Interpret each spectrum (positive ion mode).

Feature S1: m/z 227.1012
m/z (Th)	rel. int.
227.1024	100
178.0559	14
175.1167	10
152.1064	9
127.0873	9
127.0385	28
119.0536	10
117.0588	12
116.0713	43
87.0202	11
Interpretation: Ion formula probably C10H15N2O4+. A better scan would help confirm this. Elutes at 1.6 min.

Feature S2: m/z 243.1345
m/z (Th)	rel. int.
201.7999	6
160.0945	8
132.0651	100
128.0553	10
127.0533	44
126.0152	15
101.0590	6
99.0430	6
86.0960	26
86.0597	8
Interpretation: Fragments with one fitting formula: 132.0651 C5H10NO3+, 86.0960 C5H12N+, 86.0597 C4H8NO+. Formula candidates: C11H19N2O4+, score 0.17. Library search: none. Elutes at 1.6 min.

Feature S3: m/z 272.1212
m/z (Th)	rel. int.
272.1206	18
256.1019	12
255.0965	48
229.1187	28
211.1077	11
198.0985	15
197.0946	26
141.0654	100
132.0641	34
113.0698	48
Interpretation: Fragments with one fitting formula: 132.0641 C5H10NO3+, 113.0698 C5H9N2O+. No formula scored well. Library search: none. Elutes at 1.6 min.

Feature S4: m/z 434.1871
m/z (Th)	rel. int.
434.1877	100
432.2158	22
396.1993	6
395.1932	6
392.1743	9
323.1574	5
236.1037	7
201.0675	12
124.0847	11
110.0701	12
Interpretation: Neutral losses: C2H2O to 392.1743. Fragments with one fitting formula: 110.0701 C5H8N3+. No formula scored well. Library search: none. Elutes at 1.6 min.

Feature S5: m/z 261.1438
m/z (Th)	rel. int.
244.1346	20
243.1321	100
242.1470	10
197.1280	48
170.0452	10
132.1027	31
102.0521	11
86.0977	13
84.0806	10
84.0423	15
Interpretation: C11H21N2O5+; most likely C11H20N2O5 as [M+H]+. No structure assigned. Likely class: Carboxylic acids and derivatives. A better scan would help confirm this. Elutes at 1.7 min.
Peak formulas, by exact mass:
84.0806: C5H10N+
197.1280: C10H17N2O2+ (loss of CH2O2 + H2O)
243.1321: C11H19N2O4+ (loss of H2O)
Ranked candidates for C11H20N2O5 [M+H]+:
gamma-Glutamylleucine, CC(C)CC(NC(=O)CCC(N)C(=O)O)C(=O)O 34%
gamma-Glu-Ile, CCC(C)C(NC(=O)CCC(N)C(=O)O)C(=O)O 22%
2-[[(4S)-4-amino-4-carboxybutanoyl]amino]hexanoic acid, CCCCC(NC(=O)CCC(N)C(=O)O)C(=O)O 5%
Glu-Leu, CC(C)CC(NC(=O)C(N)CCC(=O)O)C(=O)O 3%
other 36%

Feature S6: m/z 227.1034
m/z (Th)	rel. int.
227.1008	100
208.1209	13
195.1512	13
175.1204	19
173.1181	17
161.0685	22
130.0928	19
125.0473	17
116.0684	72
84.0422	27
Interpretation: The ion is C10H15N2O4+. A better scan would help confirm this. Elutes at 1.7 min.

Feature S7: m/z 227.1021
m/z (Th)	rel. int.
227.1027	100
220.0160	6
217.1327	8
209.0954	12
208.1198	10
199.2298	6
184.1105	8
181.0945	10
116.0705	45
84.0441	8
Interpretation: C10H15N2O4+; most likely C10H14N2O4 as [M+H]+. No structure assigned. Elutes at 1.7 min.

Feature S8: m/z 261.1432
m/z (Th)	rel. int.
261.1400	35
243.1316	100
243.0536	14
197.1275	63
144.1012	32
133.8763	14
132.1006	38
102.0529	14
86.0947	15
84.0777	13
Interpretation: Ion formula probably C11H21N2O5+. Elutes at 1.7 min.
Peak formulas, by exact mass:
132.1006: C6H14NO2+
144.1012: C7H14NO2+
197.1275: C10H17N2O2+ (loss of CH2O2 + H2O)
243.1316: C11H19N2O4+ (loss of H2O)
Ranked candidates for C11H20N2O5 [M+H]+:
gamma-Glutamylleucine, CC(C)CC(NC(=O)CCC(N)C(=O)O)C(=O)O 15%
Glu-Leu, CC(C)CC(NC(=O)C(N)CCC(=O)O)C(=O)O 3%
other 82%

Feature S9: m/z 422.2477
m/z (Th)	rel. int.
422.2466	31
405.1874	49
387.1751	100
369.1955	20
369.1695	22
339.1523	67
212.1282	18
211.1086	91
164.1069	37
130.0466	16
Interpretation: Fragments with one fitting formula: 164.1069 C10H14NO+. No formula scored well. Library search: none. Elutes at 1.7 min.

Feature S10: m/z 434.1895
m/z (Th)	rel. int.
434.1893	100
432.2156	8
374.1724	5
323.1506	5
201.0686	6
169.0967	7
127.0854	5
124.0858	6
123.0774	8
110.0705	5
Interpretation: Fragments with one fitting formula: 124.0858 C6H10N3+, 110.0705 C5H8N3+. No formula scored well. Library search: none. Elutes at 1.7 min.

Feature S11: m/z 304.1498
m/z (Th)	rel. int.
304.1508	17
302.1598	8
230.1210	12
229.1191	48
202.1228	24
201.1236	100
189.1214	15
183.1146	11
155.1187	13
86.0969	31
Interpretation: Ion formula probably C12H22N3O6+. Elutes at 1.7 min.

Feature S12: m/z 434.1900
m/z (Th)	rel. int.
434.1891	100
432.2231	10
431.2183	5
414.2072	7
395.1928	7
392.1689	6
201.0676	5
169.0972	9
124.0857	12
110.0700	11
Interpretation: Fragments with one fitting formula: 124.0857 C6H10N3+, 110.0700 C5H8N3+. No formula scored well. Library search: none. Elutes at 1.7 min.

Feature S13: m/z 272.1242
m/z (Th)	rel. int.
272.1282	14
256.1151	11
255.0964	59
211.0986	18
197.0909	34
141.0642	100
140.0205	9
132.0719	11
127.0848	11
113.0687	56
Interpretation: Ion formula probably C11H18N3O5+. Elutes at 1.7 min.
Peak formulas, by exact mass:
141.0642: C6H9N2O2+
197.0909: C9H13N2O3+ (loss of C2H5NO2)
255.0964: C11H15N2O5+ (loss of NH3)

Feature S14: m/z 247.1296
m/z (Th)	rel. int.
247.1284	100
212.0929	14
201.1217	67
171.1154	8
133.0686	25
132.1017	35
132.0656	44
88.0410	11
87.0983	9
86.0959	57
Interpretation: C10H19N2O5+; most likely C10H18N2O5 as [M+H]+. No structure assigned. Likely class: Carboxylic acids and derivatives. Elutes at 1.7 min.
Peak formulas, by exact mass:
86.0959: C5H12N+
132.0656: C5H10NO3+
132.1017: C6H14NO2+
201.1217: C9H17N2O3+ (loss of CH2O2)
247.1284: C10H19N2O5+ (precursor)

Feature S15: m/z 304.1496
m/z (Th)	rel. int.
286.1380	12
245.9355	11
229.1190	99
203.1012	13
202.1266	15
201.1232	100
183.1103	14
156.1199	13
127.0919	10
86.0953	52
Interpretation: Ion formula probably C12H22N3O6+. Elutes at 1.7 min.
Peak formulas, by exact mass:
86.0953: C5H12N+
201.1232: C9H17N2O3+
203.1012: C8H15N2O4+
286.1380: C12H20N3O5+ (loss of H2O)
Ranked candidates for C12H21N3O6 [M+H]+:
Asp-Ile-Gly, CCC(C)C(NC(=O)C(N)CC(=O)O)C(=O)NCC(=O)O 8%
Asp-Leu-Gly, CC(C)CC(NC(=O)C(N)CC(=O)O)C(=O)NCC(=O)O 7%
gamma-Glu-Val-Gly, CC(C)C(NC(=O)CCC(N)C(=O)O)C(=O)NCC(=O)O 5%
other 80%

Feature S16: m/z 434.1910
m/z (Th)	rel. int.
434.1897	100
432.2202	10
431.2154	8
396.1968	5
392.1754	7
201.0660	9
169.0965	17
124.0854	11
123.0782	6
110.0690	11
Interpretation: Fragments with one fitting formula: 124.0854 C6H10N3+. No formula scored well. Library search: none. Elutes at 1.7 min.

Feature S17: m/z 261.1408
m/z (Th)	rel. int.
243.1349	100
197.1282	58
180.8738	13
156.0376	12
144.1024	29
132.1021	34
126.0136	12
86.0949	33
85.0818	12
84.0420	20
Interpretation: Fragments with one fitting formula: 132.1021 C6H14NO2+. No formula scored well. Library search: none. Elutes at 1.7 min.

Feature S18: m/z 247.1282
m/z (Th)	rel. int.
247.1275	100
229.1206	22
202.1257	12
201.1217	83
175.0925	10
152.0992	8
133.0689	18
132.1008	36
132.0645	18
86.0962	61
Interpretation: C10H19N2O5+; most likely C10H18N2O5 as [M+H]+. No structure assigned. A better scan would help confirm this. Elutes at 1.7 min.
Peak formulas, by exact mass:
86.0962: C5H12N+
132.0645: C5H10NO3+
132.1008: C6H14NO2+
201.1217: C9H17N2O3+ (loss of CH2O2)
247.1275: C10H19N2O5+ (precursor)
Ranked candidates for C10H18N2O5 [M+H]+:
beta-Aspartylleucine, CC(C)CC(NC(=O)CC(N)C(=O)O)C(=O)O 38%
Asp-Ile, CCC(C)C(NC(=O)C(N)CC(=O)O)C(=O)O 3%
other 59%

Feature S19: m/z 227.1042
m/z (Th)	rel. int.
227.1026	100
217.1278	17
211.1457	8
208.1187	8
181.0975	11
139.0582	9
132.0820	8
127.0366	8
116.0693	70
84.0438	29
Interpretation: Ion formula probably C13H16NaO2+. This ion alone may not settle the call. Elutes at 1.7 min.

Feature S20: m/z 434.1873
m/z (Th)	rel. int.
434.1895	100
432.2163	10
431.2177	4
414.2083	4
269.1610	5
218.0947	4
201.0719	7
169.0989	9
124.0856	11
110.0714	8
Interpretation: Fragments with one fitting formula: 124.0856 C6H10N3+. No formula scored well. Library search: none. Elutes at 1.7 min.

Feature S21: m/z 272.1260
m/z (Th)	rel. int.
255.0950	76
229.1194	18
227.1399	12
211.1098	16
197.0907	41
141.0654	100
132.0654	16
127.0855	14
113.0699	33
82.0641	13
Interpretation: Neutral losses: HNCO to 229.1194. Fragments with one fitting formula: 132.0654 C5H10NO3+, 113.0699 C5H9N2O+, 82.0641 C5H8N+. No formula scored well. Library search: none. Elutes at 1.7 min.

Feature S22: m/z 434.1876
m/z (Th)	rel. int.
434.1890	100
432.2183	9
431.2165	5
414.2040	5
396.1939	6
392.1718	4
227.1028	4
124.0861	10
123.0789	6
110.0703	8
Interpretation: Fragments with one fitting formula: 124.0861 C6H10N3+, 110.0703 C5H8N3+. No formula scored well. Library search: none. Elutes at 1.8 min.

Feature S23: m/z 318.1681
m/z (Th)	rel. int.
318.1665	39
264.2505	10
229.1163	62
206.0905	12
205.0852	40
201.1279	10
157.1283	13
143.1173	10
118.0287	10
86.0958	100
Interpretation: Fragments with one fitting formula: 143.1173 C7H15N2O+, 86.0958 C5H12N+. No formula scored well. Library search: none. Elutes at 1.8 min.

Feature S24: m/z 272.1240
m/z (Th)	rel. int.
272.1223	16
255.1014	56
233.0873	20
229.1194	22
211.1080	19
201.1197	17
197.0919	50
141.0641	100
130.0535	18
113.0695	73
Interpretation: Ion formula probably C11H18N3O5+. Elutes at 1.8 min.
Peak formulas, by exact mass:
113.0695: C5H9N2O+
141.0641: C6H9N2O2+
197.0919: C9H13N2O3+ (loss of C2H5NO2)
272.1223: C11H18N3O5+ (precursor)

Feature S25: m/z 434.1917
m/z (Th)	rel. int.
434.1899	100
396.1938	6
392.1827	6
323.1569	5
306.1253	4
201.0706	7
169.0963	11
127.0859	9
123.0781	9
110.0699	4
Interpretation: Fragments with one fitting formula: 110.0699 C5H8N3+. No formula scored well. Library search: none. Elutes at 1.8 min.

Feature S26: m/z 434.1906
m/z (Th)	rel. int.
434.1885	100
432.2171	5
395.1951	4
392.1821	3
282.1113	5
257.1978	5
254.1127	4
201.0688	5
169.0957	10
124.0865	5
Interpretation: No formula scored well. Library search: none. Elutes at 1.8 min.

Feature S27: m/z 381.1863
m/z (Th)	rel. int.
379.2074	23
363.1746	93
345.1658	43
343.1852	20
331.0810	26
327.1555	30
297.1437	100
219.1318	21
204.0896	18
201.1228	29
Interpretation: C15H29N2O9+; most likely C15H28N2O9 as [M+H]+. No structure assigned. Likely class: Carboxylic acids and derivatives. A better scan would help confirm this. Elutes at 1.8 min.
Peak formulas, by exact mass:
201.1228: C9H17N2O3+
219.1318: C9H19N2O4+
297.1437: C14H21N2O5+ (loss of CH8O4)
345.1658: C15H25N2O7+ (loss of 2 H2O)
363.1746: C15H27N2O8+ (loss of H2O)

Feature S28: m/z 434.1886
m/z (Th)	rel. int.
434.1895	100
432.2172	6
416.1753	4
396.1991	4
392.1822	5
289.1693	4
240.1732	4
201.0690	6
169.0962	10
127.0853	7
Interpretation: Neutral losses: H2O to 416.1753. No formula scored well. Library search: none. Elutes at 1.8 min.

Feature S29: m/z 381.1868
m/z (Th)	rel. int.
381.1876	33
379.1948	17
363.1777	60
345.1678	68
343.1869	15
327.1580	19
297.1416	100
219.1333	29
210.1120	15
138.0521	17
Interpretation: The ion is C15H29N2O9+. A better scan would help confirm this. Elutes at 1.8 min.

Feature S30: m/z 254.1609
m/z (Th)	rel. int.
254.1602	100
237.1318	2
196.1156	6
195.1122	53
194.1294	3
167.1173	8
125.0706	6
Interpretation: Tentatively Verpacamide A, NC(N)=NCCCC1NC(=O)C2CCCN2C1=O or a related isomer (C11H19N5O2, [M+H]+). Likely class: Carboxylic acids and derivatives. Elutes at 1.9 min.
Peak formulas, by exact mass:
125.0706: C6H9N2O+
167.1173: C9H15N2O+ (loss of C2H5N3O)
195.1122: C10H15N2O2+ (loss of CH5N3)
254.1602: C11H20N5O2+ (precursor)
Ranked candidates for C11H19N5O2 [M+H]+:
Verpacamide A, NC(N)=NCCCC1NC(=O)C2CCCN2C1=O 59%
other 41%

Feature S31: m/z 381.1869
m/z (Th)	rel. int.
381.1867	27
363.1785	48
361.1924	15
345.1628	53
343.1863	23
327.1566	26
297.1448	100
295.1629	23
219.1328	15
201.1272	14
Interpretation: The ion is C15H29N2O9+. A better scan would help confirm this. Elutes at 1.9 min.

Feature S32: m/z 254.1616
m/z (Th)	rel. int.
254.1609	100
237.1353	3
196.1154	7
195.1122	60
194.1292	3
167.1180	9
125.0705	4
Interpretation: Tentatively Verpacamide A, NC(N)=NCCCC1NC(=O)C2CCCN2C1=O or a related isomer (C11H19N5O2, [M+H]+). Elutes at 1.9 min.
Peak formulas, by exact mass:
125.0705: C6H9N2O+
167.1180: C9H15N2O+ (loss of C2H5N3O)
195.1122: C10H15N2O2+ (loss of CH5N3)
254.1609: C11H20N5O2+ (precursor)
Ranked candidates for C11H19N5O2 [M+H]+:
Verpacamide A, NC(N)=NCCCC1NC(=O)C2CCCN2C1=O 59%
other 41%

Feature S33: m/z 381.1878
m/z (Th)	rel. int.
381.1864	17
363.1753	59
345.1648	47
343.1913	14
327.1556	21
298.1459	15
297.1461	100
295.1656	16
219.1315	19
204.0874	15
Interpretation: Neutral losses: H2O to 363.1753, 2 H2O to 345.1648, 3 H2O to 327.1556. No formula scored well. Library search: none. Elutes at 1.9 min.

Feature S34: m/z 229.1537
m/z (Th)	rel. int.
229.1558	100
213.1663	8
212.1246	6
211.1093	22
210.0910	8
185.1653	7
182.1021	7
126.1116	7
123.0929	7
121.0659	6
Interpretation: No formula scored well. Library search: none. Elutes at 1.9 min.

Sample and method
Sample origin: Homo sapiens
Instrument: maXis impact HD
Method: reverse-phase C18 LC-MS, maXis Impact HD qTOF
Extract: 90% ethanol-water
Material: stool (fecal swab)
Study: American Gut Phase 1 - Metabolomics
Tags: human, stool, fecal, metabolome
Accession: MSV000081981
